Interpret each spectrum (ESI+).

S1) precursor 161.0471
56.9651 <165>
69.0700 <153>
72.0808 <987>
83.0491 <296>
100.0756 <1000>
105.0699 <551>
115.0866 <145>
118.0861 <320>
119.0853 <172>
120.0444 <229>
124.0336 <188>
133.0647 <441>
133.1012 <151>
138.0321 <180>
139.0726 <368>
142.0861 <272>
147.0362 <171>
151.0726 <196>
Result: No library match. Formula: undetermined. Small ions: 100.0756 C5H10NO+, 83.0491 C5H7O+, 72.0808 C4H10N+, 69.0700 C5H9+. Elutes at 40 s.

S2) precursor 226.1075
55.0545 <131> = C4H7+
101.0597 <207> = C5H9O2+
123.0440 <108> = C7H7O2+
126.0550 <343> = C6H8NO2+
139.0756 <106> = C8H11O2+ loss of C3H5NO2
149.0708 <133>
151.0730 <92>
165.0885 <382>
166.0497 <253> = C8H8NO3+ loss of C3H8O
167.0696 <152> = C9H11O3+ loss of C2H5NO
180.1013 <101> = C10H14NO2+ loss of CH2O2
184.0967 <395> = C9H14NO3+ loss of C2H2O
195.0988 <85>
208.0934 <120>
209.0426 <80>
209.0933 <127>
220.0492 <86>
226.1063 <1000> = C11H16NO4+ (precursor)
Result: C11H16NO4+; most likely C11H15NO4 as [M+H]+. No structure assigned. Elutes at 42 s.

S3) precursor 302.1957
62.0603 <77> = C2H8NO+
81.0699 <58> = C6H9+
102.0913 <1000> = C5H12NO+
123.1168 <282> = C9H15+
128.1069 <43> = C7H14NO+
219.9692 <63>
261.0757 <68>
279.1191 <31>
302.1960 <678> = C15H28NO5+ (precursor)
Result: [M+H]+ of C15H27NO5; best candidate, uncertain: CC1(C)CC(OC(=O)CCC(=O)O)CC(C)(C)N1CCO. Elutes at 42 s.
Structure candidates for C15H27NO5 [M+H]+, most likely first: CC1(C)CC(OC(=O)CCC(=O)O)CC(C)(C)N1CCO (0.64) | CC1(C)CC(O)CC(C)(C)N1CCOC(=O)CCC(=O)O (0.05) | CCON1C(C)(C)CC(OC(=O)CCC(=O)O)CC1(C)C (0.04) | CC(O)N1C(C)(C)CC(OC(=O)CCC(=O)O)CC1(C)C (0.03) | none of these (0.24)

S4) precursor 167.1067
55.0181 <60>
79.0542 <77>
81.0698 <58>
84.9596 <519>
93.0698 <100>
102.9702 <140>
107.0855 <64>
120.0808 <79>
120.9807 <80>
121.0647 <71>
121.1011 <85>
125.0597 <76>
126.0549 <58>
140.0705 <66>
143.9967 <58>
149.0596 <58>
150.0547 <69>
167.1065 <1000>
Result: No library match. Formula: undetermined. Mass differences fit C3H6 to 125.0597, C2H6O to 121.0647, C2H4O2 to 107.0855. Small ions: 125.0597 C7H9O2+, 121.0647 C8H9O+, 120.0808 C8H10N+, 107.0855 C8H11+, 93.0698 C7H9+, 81.0698 C6H9+, 79.0542 C6H7+, 55.0181 C3H3O+. Possible markers: 120.0808 (phenylalanine immonium). Elutes at 43 s.

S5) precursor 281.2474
55.0545 <160> = C4H7+
57.0701 <168> = C4H9+
69.0699 <402> = C5H9+
72.0808 <251>
81.0698 <256> = C6H9+
83.0855 <396> = C6H11+
95.0854 <271> = C7H11+
97.1011 <428> = C7H13+
109.1011 <193> = C8H13+
111.1167 <208> = C8H15+
133.1011 <160>
136.0617 <652>
136.0755 <1000>
147.1167 <147> = C11H15+
158.9850 <222>
162.0408 <451>
245.2262 <309> = C18H29+ loss of 2 H2O
263.2367 <239> = C18H31O+ loss of H2O
Result: Ion formula C18H33O2+; adduct and structure open. Elutes at 42 s.

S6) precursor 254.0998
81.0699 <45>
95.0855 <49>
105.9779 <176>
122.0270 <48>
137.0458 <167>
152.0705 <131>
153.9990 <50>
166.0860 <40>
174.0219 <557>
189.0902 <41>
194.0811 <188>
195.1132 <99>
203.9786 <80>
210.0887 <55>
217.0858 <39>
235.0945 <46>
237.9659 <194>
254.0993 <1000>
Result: Tentative composition C10H17NNaO5+. Another ion of the same compound would help confirm this. Elutes at 40 s.

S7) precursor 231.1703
69.0700 <37>
72.0808 <68> = C4H10N+
85.0284 <115> = C4H5O2+
86.0964 <1000> = C5H12N+
87.0996 <30>
130.0862 <63> = C6H12NO2+
231.1704 <62> = C11H23N2O3+ (precursor)
Result: Tentatively H-Ile-Val-OH, CCC(C)C(N)C(=O)NC(C(=O)O)C(C)C or a related isomer (C11H22N2O3, [M+H]+). Likely class: Carboxylic acids and derivatives. Elutes at 41 s.
Structure candidates for C11H22N2O3 [M+H]+, most likely first: H-Ile-Val-OH, CCC(C)C(N)C(=O)NC(C(=O)O)C(C)C (0.44) | Leucylvaline, CC(C)CC(N)C(=O)NC(C(=O)O)C(C)C (0.06) | none of these (0.50)

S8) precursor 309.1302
136.0618 <842> = C5H6N5+
139.0727 <27>
212.9718 <52>
226.9510 <33>
230.9823 <66>
286.0859 <39>
309.1301 <1000> = C12H17N6O4+ (precursor)
Result: C12H17N6O4+; most likely C12H16N6O4 as [M+H]+. No structure assigned. A better scan would help confirm this. Elutes at 42 s.
Structure candidates for C12H16N6O4 [M+H]+, most likely first: NECA, CCNC(=O)C1OC(n2cnc3c(N)ncnc32)C(O)C1O (0.22) | none of these (0.78)

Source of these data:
Species: Alternaria
MS platform: Q Exactive
Study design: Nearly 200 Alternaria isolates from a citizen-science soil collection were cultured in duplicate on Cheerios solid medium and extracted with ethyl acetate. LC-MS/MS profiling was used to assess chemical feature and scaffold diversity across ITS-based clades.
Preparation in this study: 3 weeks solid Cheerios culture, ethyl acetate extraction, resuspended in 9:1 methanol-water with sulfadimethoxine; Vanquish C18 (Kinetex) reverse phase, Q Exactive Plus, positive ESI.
Material: fungal culture extract
Time: 3 weeks
Method: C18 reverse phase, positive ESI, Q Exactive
Extract: ethyl acetate
Dataset: Chemical and Genetic Fungal Diversity
